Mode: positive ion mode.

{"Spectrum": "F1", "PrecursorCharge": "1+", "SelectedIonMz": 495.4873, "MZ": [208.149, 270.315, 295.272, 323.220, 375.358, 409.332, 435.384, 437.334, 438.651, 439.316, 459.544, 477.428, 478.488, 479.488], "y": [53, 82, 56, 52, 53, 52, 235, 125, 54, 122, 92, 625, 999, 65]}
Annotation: Composition C31H63N2O2+; not identified further. A better scan would help confirm this. Retention time: 2278 s.

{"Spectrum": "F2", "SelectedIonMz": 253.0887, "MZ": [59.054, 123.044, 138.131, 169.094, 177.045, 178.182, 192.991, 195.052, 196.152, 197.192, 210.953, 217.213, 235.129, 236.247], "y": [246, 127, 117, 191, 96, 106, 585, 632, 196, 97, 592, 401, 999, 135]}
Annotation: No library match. Formula: undetermined. Small ions: 123.044 C7H7O2+. Retention time: 2284 s.

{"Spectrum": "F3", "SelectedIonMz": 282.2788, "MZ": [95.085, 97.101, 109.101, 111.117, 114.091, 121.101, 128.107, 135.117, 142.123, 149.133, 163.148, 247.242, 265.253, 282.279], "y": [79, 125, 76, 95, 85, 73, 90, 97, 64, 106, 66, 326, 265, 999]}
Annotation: Tentatively the lipid FA 18:1 amide (C18H35NO, [M+H]+). (p = 0.61). Retention time: 2285 s.
Peaks: 95.085 C7H11+; 97.101 C7H13+; 109.101 C8H13+; 111.117 C8H15+; 114.091 C6H12NO+; 121.101 C9H13+; 128.107 C7H14NO+; 135.117 C10H15+; 142.123 C8H16NO+; 149.133 C11H17+; 247.242 C18H31+; 265.253 C18H33O+; 282.279 C18H36NO+ precursor

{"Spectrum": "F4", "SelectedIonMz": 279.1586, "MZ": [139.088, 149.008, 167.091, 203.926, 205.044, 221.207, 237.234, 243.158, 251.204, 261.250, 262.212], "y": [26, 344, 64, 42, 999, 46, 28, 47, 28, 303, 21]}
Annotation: Composition C16H23O4+; not identified further. A better scan would help confirm this. Some main peaks are unassigned, so the spectrum may be mixed. Retention time: 2295 s.

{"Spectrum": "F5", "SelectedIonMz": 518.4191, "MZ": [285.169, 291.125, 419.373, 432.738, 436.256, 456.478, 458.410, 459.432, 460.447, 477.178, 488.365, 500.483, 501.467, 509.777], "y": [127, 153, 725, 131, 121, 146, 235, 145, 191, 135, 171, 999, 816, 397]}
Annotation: Best ion formula, uncertain: C32H56NO4+. Some main peaks are unassigned, so the spectrum may be mixed. Retention time: 2298 s.

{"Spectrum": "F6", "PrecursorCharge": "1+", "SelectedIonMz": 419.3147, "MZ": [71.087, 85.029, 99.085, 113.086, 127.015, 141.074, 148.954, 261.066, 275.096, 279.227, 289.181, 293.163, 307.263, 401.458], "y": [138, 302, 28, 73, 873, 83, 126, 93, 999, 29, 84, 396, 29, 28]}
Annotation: Best ion formula, uncertain: C26H43O4+. Some main peaks are unassigned, so the spectrum may be mixed. Retention time: 2301 s.

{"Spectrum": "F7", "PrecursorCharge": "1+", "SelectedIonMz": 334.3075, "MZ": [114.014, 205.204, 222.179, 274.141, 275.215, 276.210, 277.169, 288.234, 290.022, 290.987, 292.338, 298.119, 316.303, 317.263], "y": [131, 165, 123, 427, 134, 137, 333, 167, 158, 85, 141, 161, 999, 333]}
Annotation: Best ion formula, uncertain: C20H41NNaO+. This ion alone may not settle the call. Some main peaks are unassigned, so the spectrum may be mixed. Retention time: 2309 s.

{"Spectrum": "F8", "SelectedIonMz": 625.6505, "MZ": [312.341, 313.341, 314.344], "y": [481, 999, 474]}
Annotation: Best ion formula, uncertain: C40H83N2O2+. The selected precursor is its M+2 isotope peak. Retention time: 2330 s.

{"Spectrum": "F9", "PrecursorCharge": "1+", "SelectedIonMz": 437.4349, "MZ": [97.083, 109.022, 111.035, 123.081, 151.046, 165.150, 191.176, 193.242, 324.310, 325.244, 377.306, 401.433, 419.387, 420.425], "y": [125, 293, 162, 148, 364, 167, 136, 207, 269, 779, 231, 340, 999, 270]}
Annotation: Best ion formula, uncertain: C29H57O2+. A better scan would help confirm this. Some main peaks are unassigned, so the spectrum may be mixed. Retention time: 2341 s.

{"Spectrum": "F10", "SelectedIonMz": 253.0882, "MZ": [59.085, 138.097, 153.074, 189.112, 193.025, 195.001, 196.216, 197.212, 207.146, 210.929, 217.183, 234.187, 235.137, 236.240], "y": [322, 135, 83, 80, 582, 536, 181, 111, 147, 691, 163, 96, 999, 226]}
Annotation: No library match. Formula: undetermined. Small ions: 59.085 C4H11+. Retention time: 2351 s.

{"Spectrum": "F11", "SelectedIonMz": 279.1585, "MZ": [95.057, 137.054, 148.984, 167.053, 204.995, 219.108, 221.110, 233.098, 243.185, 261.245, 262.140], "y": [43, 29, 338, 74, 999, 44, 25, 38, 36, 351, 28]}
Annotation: Composition C16H23O4+; not identified further. A better scan would help confirm this. Some main peaks are unassigned, so the spectrum may be mixed. Retention time: 2357 s.

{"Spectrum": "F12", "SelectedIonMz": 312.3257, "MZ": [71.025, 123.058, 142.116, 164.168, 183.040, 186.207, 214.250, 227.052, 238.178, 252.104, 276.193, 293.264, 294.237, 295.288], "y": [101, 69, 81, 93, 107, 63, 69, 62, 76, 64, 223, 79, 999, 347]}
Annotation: Best ion formula, uncertain: C20H42NO+. Some main peaks are unassigned, so the spectrum may be mixed. Retention time: 2363 s.

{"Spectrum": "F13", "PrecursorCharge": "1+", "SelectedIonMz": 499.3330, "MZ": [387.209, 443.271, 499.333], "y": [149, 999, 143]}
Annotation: Best ion formula, uncertain: C31H48O3P+. Class: Benzene and substituted derivatives. (p = 0.59). Retention time: 2367 s.
Peaks: 387.209 C23H32O3P+; 443.271 C27H40O3P+; 499.333 C31H48O3P+ precursor

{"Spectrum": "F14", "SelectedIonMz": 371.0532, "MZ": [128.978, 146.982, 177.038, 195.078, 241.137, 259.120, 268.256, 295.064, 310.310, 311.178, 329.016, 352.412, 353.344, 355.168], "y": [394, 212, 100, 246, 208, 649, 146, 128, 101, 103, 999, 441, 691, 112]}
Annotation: Reads as metal adduct ion. A better scan would help confirm this. (p = 0.76). Retention time: 2373 s.

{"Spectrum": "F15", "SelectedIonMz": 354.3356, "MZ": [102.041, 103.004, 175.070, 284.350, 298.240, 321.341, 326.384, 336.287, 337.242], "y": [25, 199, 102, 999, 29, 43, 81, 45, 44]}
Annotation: Best ion formula, uncertain: C22H44NO2+. Some main peaks are unassigned, so the spectrum may be mixed. Retention time: 2376 s.

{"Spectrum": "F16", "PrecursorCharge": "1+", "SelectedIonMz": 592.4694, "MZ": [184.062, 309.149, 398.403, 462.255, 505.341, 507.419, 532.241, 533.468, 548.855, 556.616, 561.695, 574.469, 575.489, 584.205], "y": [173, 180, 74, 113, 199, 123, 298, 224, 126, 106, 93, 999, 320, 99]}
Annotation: Composition C32H67NO6P+; not identified further. A better scan would help confirm this. Some main peaks are unassigned, so the spectrum may be mixed. Retention time: 2392 s.

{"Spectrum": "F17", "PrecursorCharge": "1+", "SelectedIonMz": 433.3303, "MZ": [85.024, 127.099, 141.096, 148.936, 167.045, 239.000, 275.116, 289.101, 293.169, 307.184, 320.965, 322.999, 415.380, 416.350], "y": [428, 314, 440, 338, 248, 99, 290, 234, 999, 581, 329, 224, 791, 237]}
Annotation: Best ion formula, uncertain: C27H45O4+. Some main peaks are unassigned, so the spectrum may be mixed. Retention time: 2393 s.

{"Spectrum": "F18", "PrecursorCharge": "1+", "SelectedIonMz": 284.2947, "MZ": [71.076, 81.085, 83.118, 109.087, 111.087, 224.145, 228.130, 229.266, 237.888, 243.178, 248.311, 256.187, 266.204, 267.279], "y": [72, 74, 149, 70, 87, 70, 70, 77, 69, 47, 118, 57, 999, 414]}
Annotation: Best ion formula, uncertain: C18H38NO+. Some main peaks are unassigned, so the spectrum may be mixed. Retention time: 2397 s.

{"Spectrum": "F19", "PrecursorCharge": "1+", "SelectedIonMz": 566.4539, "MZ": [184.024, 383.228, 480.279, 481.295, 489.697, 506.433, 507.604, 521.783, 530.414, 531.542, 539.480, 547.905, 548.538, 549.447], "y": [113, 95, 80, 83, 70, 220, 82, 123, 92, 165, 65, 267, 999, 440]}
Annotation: Composition C30H65NO6P+; not identified further. A better scan would help confirm this. Some main peaks are unassigned, so the spectrum may be mixed. Retention time: 2398 s.

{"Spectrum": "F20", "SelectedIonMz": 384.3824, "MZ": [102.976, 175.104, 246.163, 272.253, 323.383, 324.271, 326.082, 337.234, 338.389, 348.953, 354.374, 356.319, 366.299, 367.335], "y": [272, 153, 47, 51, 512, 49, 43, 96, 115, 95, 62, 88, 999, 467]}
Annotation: Best ion formula, uncertain: C24H50NO2+. Some main peaks are unassigned, so the spectrum may be mixed. Retention time: 2400 s.

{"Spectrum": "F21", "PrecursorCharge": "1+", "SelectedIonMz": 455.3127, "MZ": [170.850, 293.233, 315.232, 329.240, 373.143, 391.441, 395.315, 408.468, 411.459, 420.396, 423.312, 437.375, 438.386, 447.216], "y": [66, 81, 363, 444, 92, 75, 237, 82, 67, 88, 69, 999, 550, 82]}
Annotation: Best ion formula, uncertain: C27H44NaO4+. A better scan would help confirm this. Retention time: 2401 s.

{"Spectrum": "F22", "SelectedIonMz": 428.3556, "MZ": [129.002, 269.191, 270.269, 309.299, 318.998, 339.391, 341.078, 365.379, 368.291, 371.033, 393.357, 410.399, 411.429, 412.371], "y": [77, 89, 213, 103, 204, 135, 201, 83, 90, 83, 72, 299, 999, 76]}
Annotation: Composition C25H50NO2S+; not identified further. A better scan would help confirm this. Some main peaks are unassigned, so the spectrum may be mixed. Retention time: 2402 s.

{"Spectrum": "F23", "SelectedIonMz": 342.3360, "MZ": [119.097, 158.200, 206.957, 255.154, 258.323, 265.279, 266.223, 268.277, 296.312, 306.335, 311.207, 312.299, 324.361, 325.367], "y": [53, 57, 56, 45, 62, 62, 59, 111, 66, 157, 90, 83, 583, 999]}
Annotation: Best ion formula, uncertain: C21H44NO2+. Some main peaks are unassigned, so the spectrum may be mixed. Retention time: 2403 s.

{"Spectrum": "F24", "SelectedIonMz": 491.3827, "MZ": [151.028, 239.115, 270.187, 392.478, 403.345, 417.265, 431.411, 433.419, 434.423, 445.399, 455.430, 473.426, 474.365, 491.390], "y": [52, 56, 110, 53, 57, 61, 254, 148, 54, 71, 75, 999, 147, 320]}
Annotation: Best ion formula, uncertain: C29H51N2O4+. A better scan would help confirm this. Some main peaks are unassigned, so the spectrum may be mixed. Retention time: 2411 s.

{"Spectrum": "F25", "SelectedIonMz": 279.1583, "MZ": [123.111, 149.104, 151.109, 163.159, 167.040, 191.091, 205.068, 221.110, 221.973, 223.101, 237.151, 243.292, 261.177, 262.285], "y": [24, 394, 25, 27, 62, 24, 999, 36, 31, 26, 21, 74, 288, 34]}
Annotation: Composition C16H23O4+; not identified further. A better scan would help confirm this. Some main peaks are unassigned, so the spectrum may be mixed. Retention time: 2429 s.

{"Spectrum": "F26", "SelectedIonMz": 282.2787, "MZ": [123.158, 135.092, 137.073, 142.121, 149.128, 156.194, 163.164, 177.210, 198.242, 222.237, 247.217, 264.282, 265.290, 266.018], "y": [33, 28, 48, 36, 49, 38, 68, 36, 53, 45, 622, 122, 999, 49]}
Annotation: Best ion formula, uncertain: C18H36NO+. Some main peaks are unassigned, so the spectrum may be mixed. Retention time: 2436 s.

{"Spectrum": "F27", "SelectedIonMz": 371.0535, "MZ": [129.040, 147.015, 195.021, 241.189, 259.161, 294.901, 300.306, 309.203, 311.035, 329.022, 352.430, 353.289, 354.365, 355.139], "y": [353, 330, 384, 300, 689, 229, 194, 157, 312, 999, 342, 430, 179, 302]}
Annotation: Reads as metal adduct ion. A better scan would help confirm this. (p = 0.75). Retention time: 2438 s.

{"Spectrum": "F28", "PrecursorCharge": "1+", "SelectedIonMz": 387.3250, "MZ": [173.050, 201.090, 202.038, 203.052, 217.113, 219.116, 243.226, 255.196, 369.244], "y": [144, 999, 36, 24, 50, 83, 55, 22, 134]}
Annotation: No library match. Ranked ion formulas (unconfirmed): C26H43O2+ (score 0.12, explains 24%). Retention time: 2442 s.

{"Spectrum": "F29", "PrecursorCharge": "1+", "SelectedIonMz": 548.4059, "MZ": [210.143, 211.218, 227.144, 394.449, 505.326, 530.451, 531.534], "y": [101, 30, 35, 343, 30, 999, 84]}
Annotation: Best ion formula, uncertain: C29H59NO6P+. A better scan would help confirm this. Some main peaks are unassigned, so the spectrum may be mixed. Retention time: 2444 s.

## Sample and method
Source: Homo sapiens
Acquired on: LTQ Orbitrap Velos
Preparation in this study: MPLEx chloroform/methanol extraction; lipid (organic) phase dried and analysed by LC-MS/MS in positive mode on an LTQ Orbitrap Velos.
Material: Calu-3 2B4 cells
Method: lipidomics, positive mode
Treatment: mock infection
Time: 0 hours
Project: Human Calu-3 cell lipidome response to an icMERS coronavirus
